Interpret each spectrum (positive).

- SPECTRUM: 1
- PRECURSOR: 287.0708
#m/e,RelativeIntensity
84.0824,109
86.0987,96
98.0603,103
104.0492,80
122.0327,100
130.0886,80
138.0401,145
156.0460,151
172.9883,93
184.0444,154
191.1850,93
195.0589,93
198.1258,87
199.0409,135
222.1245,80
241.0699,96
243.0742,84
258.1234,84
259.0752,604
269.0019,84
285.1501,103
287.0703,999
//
Mass differences fit CO to 259.0752. Fragments with one fitting formula: 104.0492 C7H6N+, 98.0603 C5H8NO+. Formula: undetermined. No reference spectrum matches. Retention time: 0.7 min.

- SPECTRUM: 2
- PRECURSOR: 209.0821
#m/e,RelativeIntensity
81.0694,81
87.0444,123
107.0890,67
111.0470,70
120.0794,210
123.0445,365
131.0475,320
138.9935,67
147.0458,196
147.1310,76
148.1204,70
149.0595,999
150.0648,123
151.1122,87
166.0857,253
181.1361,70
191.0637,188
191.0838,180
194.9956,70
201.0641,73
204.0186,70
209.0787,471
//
Fragments with one fitting formula: 123.0445 C7H7O2+, 87.0444 C4H7O2+, 81.0694 C6H9+. Formula: undetermined. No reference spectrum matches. Retention time: 2.3 min.

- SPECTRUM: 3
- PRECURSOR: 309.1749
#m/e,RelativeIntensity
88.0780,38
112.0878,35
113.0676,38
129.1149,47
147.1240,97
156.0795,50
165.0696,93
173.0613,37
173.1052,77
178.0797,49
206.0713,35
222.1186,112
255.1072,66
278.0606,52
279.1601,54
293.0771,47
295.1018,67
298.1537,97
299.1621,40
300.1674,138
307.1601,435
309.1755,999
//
Fragments with one fitting formula: 147.1240 C5H15N4O+. Formula: undetermined. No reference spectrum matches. Retention time: 2.3 min.

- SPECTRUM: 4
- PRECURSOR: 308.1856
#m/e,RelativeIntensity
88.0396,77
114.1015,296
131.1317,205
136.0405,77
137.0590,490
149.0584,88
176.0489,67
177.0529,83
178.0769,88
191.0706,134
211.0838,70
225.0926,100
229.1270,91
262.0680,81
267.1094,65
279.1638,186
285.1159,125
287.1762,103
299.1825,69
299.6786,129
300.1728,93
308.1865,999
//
Ion C17H26NO4+, likely [M+H]+ of C17H25NO4; structure open. Retention time: 2.4 min.

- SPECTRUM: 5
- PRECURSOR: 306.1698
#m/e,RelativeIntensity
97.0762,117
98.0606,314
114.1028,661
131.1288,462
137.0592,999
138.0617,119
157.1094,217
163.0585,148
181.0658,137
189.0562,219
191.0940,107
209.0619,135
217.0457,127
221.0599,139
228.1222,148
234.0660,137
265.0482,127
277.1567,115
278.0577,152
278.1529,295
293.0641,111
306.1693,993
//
Ion formula probably C17H24NO4+. (p = 0.82). Retention time: 2.4 min.
Annotated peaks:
m/z 98.0606 C5H8NO+
m/z 137.0592 C8H9O2+
m/z 191.0940 C11H13NO2+•
m/z 228.1222 C11H18NO4+ loss of C6H6
m/z 278.1529 C16H22O4+•
m/z 306.1693 C17H24NO4+ (precursor)

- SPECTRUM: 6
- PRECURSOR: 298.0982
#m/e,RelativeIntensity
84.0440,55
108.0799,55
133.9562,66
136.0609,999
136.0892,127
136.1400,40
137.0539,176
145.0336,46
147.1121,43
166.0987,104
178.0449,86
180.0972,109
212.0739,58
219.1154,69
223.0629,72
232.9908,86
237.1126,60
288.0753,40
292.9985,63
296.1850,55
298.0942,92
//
Tentatively 5'-methylthioadenosine, CSCC1OC(n2cnc3c(N)ncnc32)C(O)C1O or a related isomer (C11H15N5O3S, [M+H]+). (p = 0.55). Retention time: 1.0 min.
Annotated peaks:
m/z 84.0440 C4H6NO+
m/z 108.0799 C7H10N+
m/z 136.0609 C5H6N5+
m/z 298.0942 C11H16N5O3S+ (precursor)
Ranked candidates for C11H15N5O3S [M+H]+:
5'-methylthioadenosine, CSCC1OC(n2cnc3c(N)ncnc32)C(O)C1O: 0.33
CSC1C(O)C(CO)OC1n1cnc2c(N)ncnc21: 0.04
not listed: 0.63

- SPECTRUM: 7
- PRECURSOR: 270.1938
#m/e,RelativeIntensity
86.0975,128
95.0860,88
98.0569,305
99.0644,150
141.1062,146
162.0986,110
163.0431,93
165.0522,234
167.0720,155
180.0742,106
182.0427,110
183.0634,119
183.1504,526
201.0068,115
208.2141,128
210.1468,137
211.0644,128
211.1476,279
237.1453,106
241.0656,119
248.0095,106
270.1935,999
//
Fragments with one fitting formula: 95.0860 C7H11+. Formula: undetermined. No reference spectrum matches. Retention time: 0.8 min.

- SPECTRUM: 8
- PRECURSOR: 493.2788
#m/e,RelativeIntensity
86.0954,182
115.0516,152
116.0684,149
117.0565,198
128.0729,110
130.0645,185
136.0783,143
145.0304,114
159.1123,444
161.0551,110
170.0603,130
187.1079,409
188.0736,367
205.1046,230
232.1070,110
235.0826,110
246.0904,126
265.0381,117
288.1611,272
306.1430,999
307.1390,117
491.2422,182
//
Fragments with one fitting formula: 130.0645 C9H8N+, 86.0954 C5H12N+. Formula: undetermined. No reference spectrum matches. Retention time: 2.5 min.

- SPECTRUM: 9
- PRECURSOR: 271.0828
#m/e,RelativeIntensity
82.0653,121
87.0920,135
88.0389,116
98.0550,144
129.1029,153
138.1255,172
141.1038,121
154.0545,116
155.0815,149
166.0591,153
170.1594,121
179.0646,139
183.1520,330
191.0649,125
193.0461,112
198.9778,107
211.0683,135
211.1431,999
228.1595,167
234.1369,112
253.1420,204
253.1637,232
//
Fragments with one fitting formula: 88.0389 C3H6NO2+, 87.0920 C4H11N2+, 82.0653 C5H8N+. Formula: undetermined. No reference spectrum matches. Retention time: 0.8 min.

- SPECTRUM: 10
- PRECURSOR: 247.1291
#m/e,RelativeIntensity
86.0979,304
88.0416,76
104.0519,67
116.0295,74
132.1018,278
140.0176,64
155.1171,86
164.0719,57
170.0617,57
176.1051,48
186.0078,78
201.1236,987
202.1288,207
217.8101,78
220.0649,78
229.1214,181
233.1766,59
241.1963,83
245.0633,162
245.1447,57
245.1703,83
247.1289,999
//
Ion formula probably C10H19N2O5+. Another ion of the same compound would help confirm this. (p = 0.62). Retention time: 0.7 min.
Annotated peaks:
m/z 132.1018 C6H14NO2+
m/z 155.1171 C8H15N2O+ loss of C2H4O4
m/z 201.1236 C9H17N2O3+ loss of CH2O2
m/z 247.1289 C10H19N2O5+ (precursor)

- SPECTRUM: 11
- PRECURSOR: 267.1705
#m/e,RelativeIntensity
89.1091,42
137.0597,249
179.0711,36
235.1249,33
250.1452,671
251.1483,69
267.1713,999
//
Ion C14H23N2O3+, likely [M+H]+ of C14H22N2O3; structure open. A better scan would help confirm this. (p = 0.75). Retention time: 0.9 min.
Annotated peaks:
m/z 137.0597 C8H9O2+
m/z 179.0711 C10H11O3+ loss of C4H12N2
m/z 250.1452 C14H20NO3+ loss of NH3
m/z 267.1713 C14H23N2O3+ (precursor)
Ranked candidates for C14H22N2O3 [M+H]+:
COc1cc(CCC(=O)NCCCCN)ccc1O: 0.15
not listed: 0.85

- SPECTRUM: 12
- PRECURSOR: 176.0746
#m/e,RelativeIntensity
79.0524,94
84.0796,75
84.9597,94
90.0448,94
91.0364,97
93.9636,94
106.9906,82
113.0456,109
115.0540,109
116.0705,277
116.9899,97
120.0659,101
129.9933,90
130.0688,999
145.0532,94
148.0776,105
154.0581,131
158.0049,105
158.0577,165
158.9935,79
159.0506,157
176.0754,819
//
Mass differences fit CH2O2 to 130.0688. Fragments with one fitting formula: 116.0705 C5H10NO2+, 84.0796 C5H10N+. Formula candidates: C7H14NO2S+, score 0.20. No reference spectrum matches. Retention time: 0.7 min.

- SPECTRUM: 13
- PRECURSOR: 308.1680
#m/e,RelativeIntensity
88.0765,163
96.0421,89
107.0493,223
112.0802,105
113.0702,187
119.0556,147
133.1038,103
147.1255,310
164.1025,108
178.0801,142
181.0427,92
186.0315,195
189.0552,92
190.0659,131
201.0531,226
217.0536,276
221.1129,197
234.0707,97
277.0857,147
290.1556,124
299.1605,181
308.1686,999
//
Mass differences fit H2O to 290.1556. Fragments with one fitting formula: 113.0702 C5H9N2O+, 88.0765 C4H10NO+. Formula: undetermined. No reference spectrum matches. Retention time: 2.4 min.

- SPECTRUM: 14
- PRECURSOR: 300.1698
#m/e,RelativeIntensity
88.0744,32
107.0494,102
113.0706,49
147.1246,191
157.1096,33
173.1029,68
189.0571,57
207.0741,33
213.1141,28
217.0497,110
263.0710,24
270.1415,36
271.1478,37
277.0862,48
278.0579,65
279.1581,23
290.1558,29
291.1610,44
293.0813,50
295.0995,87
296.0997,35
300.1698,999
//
Fragments with one fitting formula: 147.1246 C5H15N4O+, 113.0706 C5H9N2O+. Formula: undetermined. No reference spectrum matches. Retention time: 2.4 min.

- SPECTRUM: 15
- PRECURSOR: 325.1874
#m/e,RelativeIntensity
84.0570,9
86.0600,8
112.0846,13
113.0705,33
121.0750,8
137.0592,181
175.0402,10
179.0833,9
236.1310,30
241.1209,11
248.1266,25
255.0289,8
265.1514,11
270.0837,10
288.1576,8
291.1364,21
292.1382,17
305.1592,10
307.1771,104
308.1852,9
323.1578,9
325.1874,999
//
Ion C15H25N4O4+, likely [M+H]+ of C15H24N4O4; structure open. A better scan would help confirm this. (p = 0.74). Retention time: 1.1 min.
Annotated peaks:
m/z 86.0600 C4H8NO+
m/z 113.0705 C5H9N2O+
m/z 121.0750 C7H9N2+
m/z 137.0592 C8H9O2+
m/z 307.1771 C15H23N4O3+ loss of H2O
m/z 325.1874 C15H25N4O4+ (precursor)
Ranked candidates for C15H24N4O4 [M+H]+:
COc1cc(CCC(=O)NCCC(O)CNC(=N)N)ccc1O (in silico): 0.12
not listed: 0.88

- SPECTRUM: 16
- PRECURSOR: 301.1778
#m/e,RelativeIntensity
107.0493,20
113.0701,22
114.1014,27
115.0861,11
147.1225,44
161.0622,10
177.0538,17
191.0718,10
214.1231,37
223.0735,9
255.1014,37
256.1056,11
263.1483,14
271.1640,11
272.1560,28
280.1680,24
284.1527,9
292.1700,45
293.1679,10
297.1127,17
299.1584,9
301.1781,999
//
Fragments with one fitting formula: 115.0861 C5H11N2O+, 114.1014 C5H12N3+. Formula: undetermined. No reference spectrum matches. Retention time: 2.3 min.

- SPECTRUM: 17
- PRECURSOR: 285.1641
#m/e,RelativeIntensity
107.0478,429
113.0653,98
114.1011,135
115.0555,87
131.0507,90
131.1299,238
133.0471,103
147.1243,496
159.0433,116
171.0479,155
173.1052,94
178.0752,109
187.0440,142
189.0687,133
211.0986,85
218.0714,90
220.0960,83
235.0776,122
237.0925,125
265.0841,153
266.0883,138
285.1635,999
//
Fragments with one fitting formula: 147.1243 C5H15N4O+, 131.1299 C5H15N4+. Formula: undetermined. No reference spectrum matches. Retention time: 2.4 min.

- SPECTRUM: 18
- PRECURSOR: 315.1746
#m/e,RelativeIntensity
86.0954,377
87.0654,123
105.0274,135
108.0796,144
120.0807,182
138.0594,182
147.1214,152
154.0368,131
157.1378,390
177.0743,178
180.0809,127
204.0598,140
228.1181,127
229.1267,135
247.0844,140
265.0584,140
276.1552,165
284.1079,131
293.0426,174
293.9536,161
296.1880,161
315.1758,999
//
Fragments with one fitting formula: 120.0807 C8H10N+, 86.0954 C5H12N+. Formula: undetermined. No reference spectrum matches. Retention time: 2.4 min.

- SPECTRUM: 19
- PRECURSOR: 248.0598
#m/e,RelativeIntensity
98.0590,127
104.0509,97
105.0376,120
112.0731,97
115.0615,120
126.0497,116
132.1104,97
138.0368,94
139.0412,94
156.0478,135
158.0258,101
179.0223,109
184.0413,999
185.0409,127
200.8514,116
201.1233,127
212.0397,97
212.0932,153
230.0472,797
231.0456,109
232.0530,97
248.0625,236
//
Ion formula probably C9H14NO5S+. (p = 0.72). Retention time: 0.6 min.
Annotated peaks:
m/z 98.0590 C5H8NO+
m/z 105.0376 C4H9OS+
m/z 138.0368 C7H8NS+
m/z 139.0412 C4H11O3S+
m/z 156.0478 C7H10NOS+ loss of C2H4O4
m/z 158.0258 C6H8NO2S+ loss of C3H6O3
m/z 184.0413 C8H10NO2S+ loss of CH2O2 + H2O
m/z 230.0472 C9H12NO4S+ loss of H2O

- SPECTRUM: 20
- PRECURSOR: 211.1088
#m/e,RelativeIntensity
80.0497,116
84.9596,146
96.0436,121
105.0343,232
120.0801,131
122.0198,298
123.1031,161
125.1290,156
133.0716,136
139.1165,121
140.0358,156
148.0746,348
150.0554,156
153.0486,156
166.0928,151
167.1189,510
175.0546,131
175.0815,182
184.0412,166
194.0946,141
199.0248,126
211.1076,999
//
Ion formula C10H15N2O3+; adduct and structure open. A better scan would help confirm this. Retention time: 1.2 min.

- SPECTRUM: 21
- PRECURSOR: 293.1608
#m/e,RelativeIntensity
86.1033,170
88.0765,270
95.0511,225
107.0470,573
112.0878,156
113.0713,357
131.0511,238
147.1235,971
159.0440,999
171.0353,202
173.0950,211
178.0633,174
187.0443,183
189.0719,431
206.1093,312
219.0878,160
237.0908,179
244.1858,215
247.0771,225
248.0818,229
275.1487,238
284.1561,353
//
Mass differences fit H2O to 275.1487. Fragments with one fitting formula: 147.1235 C5H15N4O+, 113.0713 C5H9N2O+, 88.0765 C4H10NO+. Formula candidates: C14H21N4O3+, score 0.25. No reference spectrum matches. Retention time: 2.3 min.

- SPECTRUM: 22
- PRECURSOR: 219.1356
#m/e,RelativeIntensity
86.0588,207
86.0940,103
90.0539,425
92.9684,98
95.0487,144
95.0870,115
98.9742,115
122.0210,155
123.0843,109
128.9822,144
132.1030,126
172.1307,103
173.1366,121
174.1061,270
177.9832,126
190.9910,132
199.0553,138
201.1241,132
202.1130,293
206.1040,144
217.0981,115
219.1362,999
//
Mass differences fit H2O to 201.1241. Formula: undetermined. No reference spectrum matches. Retention time: 0.6 min.
